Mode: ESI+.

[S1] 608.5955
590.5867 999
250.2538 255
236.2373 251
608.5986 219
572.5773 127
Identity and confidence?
Tentatively the lipid Cer 39:1;O2 (C39H77NO3, [M+H]+). Eluted at 8.3 min.
Annotated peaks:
- m/z 608.5986 C39H78NO3+ precursor
- m/z 590.5867 C39H76NO2+ (H2O lost)
- m/z 572.5773 C39H74NO+ (2 H2O lost)
- m/z 250.2538 C17H32N+
- m/z 236.2373 C16H30N+

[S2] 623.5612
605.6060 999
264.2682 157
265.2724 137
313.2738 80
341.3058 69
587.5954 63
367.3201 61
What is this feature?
Best ion formula, uncertain: C39H75O5+. Some main peaks are unassigned, so the spectrum may be mixed. Eluted at 8.4 min.

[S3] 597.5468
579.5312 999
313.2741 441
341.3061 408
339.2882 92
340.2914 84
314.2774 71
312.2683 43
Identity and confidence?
Best ion formula, uncertain: C37H73O5+. Another ion of the same compound would help confirm this. Eluted at 8.5 min.

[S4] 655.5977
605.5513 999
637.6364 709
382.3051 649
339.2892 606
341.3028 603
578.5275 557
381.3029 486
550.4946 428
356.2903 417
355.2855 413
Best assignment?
Ion formula C39H79N2O5+; adduct and structure open. Another ion of the same compound would help confirm this. Eluted at 8.5 min.

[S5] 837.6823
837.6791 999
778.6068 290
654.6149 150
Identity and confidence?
Lipid SM 42:1;O2 (C47H95N2O6P, [M+Na]+); chains and positions are not fixed. Eluted at 8.5 min.
Annotated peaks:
- m/z 837.6791 C47H95N2NaO6P+ precursor
- m/z 778.6068 C44H86NNaO6P+ (C3H9N lost)

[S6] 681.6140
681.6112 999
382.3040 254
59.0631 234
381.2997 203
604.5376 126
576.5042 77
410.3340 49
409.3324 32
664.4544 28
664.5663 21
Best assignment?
Ion formula C41H81N2O5+; adduct and structure open. Another ion of the same compound would help confirm this. Eluted at 8.5 min.

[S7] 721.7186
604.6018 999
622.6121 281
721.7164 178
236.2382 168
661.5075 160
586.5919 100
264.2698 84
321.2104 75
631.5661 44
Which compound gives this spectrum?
Tentative formulas, best first: C46H93N2O3+, score 0.34. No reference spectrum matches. Eluted at 8.6 min.

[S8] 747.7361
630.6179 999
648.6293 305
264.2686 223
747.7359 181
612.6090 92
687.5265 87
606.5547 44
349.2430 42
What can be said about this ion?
Tentatively the lipid Cer 48:3;O2 (C48H91NO3, [M+NH4]+). Eluted at 8.6 min.
Annotated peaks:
- m/z 747.7359 C48H95N2O3+ precursor
- m/z 648.6293 C42H82NO3+ (C6H13N lost)
- m/z 630.6179 C42H80NO2+
- m/z 264.2686 C18H34N+

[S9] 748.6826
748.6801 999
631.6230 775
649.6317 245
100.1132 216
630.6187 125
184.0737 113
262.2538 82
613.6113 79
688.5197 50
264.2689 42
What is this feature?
Best ion formula, uncertain: C47H90NO5+. Eluted at 8.6 min.
Annotated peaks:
- m/z 748.6801 C47H90NO5+ precursor
- m/z 649.6317 C46H81O+ (CH9NO4 lost)
- m/z 630.6187 C42H80NO2+
- m/z 613.6113 C39H81O4+
- m/z 264.2689 C18H34N+
- m/z 262.2538 C18H32N+
- m/z 184.0737 C9H12O4+•
- m/z 100.1132 C6H14N+

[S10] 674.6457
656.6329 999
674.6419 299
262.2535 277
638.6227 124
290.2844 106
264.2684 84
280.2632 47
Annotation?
Tentatively the lipid Cer 44:3;O2 (C44H83NO3, [M+H]+). Eluted at 8.6 min.
Annotated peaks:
- m/z 674.6419 C44H84NO3+ precursor
- m/z 656.6329 C44H82NO2+ (H2O lost)
- m/z 638.6227 C44H80NO+ (2 H2O lost)
- m/z 290.2844 C20H36N+
- m/z 280.2632 C18H34NO+
- m/z 264.2684 C18H34N+
- m/z 262.2535 C18H32N+

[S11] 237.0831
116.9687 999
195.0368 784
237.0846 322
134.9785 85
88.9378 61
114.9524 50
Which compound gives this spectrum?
Reads as calcium adduct ion (CaC8H21O3S+). Eluted at 8.7 min.

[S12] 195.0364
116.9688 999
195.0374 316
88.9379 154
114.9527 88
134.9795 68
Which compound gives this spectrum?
Likely inorganic or metal-containing ion. Eluted at 8.8 min.

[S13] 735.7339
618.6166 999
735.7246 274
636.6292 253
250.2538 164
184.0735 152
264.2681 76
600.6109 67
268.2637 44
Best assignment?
Tentatively the lipid Cer 47:2;O2 (C47H91NO3, [M+NH4]+). Eluted at 8.8 min.
Annotated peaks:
- m/z 636.6292 C41H82NO3+ (C6H13N lost)
- m/z 618.6166 C41H80NO2+
- m/z 268.2637 C17H34NO+
- m/z 264.2681 C18H34N+
- m/z 250.2538 C17H32N+

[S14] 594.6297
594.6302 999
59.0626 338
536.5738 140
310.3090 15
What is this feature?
Likely inorganic or metal-containing ion. Eluted at 8.8 min.

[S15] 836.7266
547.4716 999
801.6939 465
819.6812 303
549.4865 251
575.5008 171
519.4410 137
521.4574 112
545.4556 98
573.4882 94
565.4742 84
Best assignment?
Best ion formula, uncertain: C51H98NO7+. Eluted at 8.9 min.
Annotated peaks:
- m/z 801.6939 C51H93O6+ (H2O + NH3 lost)
- m/z 575.5008 C37H67O4+
- m/z 549.4865 C35H65O4+
- m/z 547.4716 C35H63O4+
- m/z 521.4574 C33H61O4+
- m/z 519.4410 C33H59O4+

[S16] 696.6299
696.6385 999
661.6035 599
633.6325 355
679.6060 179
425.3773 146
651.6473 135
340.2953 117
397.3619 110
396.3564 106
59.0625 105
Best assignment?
Precursor loses NH3 to 679.6060. No formula scored well. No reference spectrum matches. Eluted at 8.9 min.

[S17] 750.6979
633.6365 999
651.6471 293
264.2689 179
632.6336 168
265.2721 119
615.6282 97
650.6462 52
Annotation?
Tentative formulas, best first: C47H92NO5+, score 0.87. Top candidate: [M+NH4]+ of C47H88O5. Under C47H92NO5+: fragments: 651.6471 C46H83O+, 650.6462 C42H84NO3+, 633.6365 C46H81+, 632.6336 C42H82NO2+, 264.2689 C18H34N+. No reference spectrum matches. Eluted at 9.0 min.

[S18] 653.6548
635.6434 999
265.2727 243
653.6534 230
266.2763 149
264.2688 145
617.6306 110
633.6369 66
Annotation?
Precursor loses H2O to 635.6434. Tentative formulas, best first: C41H85N2O3+, score 0.93. Top candidate: [M+H]+ of C41H84N2O3. Under C41H85N2O3+: fragment formulas: 635.6434 C41H83N2O2+, 264.2688 C18H34N+. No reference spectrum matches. Eluted at 9.0 min.

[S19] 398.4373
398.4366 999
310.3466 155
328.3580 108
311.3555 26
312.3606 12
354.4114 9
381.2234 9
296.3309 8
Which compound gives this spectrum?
Tentative formulas, best first: C26H56NO+, score 0.51. Top candidate: [M+H]+ of C26H55NO. Under C26H56NO+: fragment formulas: 354.4114 C24H52N+, 328.3580 C21H46NO+, 310.3466 C21H44N+, 296.3309 C20H42N+. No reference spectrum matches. Eluted at 9.1 min.

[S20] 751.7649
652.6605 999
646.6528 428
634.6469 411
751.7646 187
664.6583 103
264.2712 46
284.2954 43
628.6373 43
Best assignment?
Tentative formulas, best first: C48H99N2O3+, score 0.35. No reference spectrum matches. Eluted at 9.2 min.

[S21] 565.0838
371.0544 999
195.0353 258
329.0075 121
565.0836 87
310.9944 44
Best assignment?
Tentative formulas, best first: C27H22N2O8PS+, score 0.08. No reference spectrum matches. Eluted at 9.2 min.

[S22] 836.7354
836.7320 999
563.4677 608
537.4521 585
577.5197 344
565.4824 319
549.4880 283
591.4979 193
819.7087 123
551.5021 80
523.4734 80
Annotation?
Ion C51H98NO7+, likely [M+NH4]+ of C51H94O7; structure open. Eluted at 9.2 min.
Annotated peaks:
- m/z 836.7320 C51H98NO7+ precursor
- m/z 819.7087 C51H95O7+ (NH3 lost)
- m/z 591.4979 C37H67O5+
- m/z 577.5197 C37H69O4+
- m/z 565.4824 C35H65O5+
- m/z 563.4677 C35H63O5+
- m/z 551.5021 C35H67O4+
- m/z 549.4880 C35H65O4+
- m/z 537.4521 C33H61O5+
- m/z 523.4734 C33H63O4+

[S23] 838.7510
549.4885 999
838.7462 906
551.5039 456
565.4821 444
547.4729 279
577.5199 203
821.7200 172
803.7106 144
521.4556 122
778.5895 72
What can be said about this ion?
Ion C51H100NO7+, likely [M+NH4]+ of C51H96O7; structure open. Eluted at 9.3 min.
Annotated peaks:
- m/z 838.7462 C51H100NO7+ precursor
- m/z 821.7200 C51H97O7+ (NH3 lost)
- m/z 803.7106 C51H95O6+ (H2O + NH3 lost)
- m/z 577.5199 C37H69O4+
- m/z 565.4821 C35H65O5+
- m/z 551.5039 C35H67O4+
- m/z 549.4885 C35H65O4+
- m/z 521.4556 C33H61O4+

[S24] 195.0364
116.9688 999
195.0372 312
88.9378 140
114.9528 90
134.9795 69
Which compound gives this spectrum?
Likely inorganic or metal-containing ion. Eluted at 9.3 min.

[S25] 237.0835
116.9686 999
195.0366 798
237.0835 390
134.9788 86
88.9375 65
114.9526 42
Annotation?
Reads as calcium adduct ion (CaC8H21O3S+). Eluted at 9.3 min.

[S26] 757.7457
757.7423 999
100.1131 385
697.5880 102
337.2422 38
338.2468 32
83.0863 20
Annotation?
Low-mass fragments fit 100.1131 C6H14N+, 83.0863 C6H11+. No formula scored well. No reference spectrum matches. Eluted at 9.3 min.

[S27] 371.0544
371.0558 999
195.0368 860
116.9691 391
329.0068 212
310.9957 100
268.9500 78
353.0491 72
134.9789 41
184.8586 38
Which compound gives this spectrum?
Likely metal adduct ion. Eluted at 9.3 min.

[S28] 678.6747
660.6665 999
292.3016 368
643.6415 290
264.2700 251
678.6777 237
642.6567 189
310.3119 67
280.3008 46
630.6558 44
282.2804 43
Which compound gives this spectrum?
Tentatively the lipid Cer 44:1;O2 (C44H87NO3, [M+H]+). Eluted at 9.3 min.
Annotated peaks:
- m/z 678.6777 C44H88NO3+ precursor
- m/z 660.6665 C44H86NO2+ (H2O lost)
- m/z 643.6415 C44H83O2+ (H2O + NH3 lost)
- m/z 642.6567 C44H84NO+ (2 H2O lost)
- m/z 630.6558 C43H84NO+ (CH4O2 lost)
- m/z 310.3119 C20H40NO+
- m/z 292.3016 C20H38N+
- m/z 282.2804 C18H36NO+
- m/z 280.3008 C19H38N+
- m/z 264.2700 C18H34N+

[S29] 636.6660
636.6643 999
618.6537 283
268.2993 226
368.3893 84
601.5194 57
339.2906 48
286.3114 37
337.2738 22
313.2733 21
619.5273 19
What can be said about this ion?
Tentatively N-[(2S,3R)-3-hydroxyoctadecan-2-yl]tetracosanamide, CCCCCCCCCCCCCCCCCCCCCCCC(=O)NC(C)C(O)CCCCCCCCCCCCCCC or a related isomer (C42H85NO2, [M+H]+). Eluted at 9.4 min.
Annotated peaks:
- m/z 636.6643 C42H86NO2+ precursor
- m/z 618.6537 C42H84NO+ (H2O lost)
- m/z 368.3893 C24H50NO+
- m/z 286.3114 C18H40NO+
- m/z 268.2993 C18H38N+
Possible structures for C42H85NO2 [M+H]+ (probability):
- N-[(2S,3R)-3-hydroxyoctadecan-2-yl]tetracosanamide, CCCCCCCCCCCCCCCCCCCCCCCC(=O)NC(C)C(O)CCCCCCCCCCCCCCC (0.51)
- N-(1-hydroxyoctadecan-2-yl)tetracosanamide, CCCCCCCCCCCCCCCCCCCCCCCC(=O)NC(CO)CCCCCCCCCCCCCCCC (0.05)
- something else (0.44)

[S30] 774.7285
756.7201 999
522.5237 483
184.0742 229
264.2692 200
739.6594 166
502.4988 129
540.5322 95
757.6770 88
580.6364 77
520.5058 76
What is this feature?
Ion C50H96NO4+, likely [M+H]+ of C50H95NO4; structure open. Eluted at 9.5 min.
Annotated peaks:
- m/z 756.7201 C50H94NO3+ (H2O lost)
- m/z 580.6364 C39H82NO+
- m/z 540.5322 C34H70NO3+
- m/z 522.5237 C34H68NO2+
- m/z 502.4988 C34H64NO+
- m/z 264.2692 C18H34N+
- m/z 184.0742 C9H12O4+•

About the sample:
Organism: Homo sapiens
Strain: HepG2
Material: cultured liver cells
Method: positive mode QTOF
Study: Metabolomics Workbench ST000665 - GNPS - Nonalcoholic fatty liver disease (NAFLD) Studies
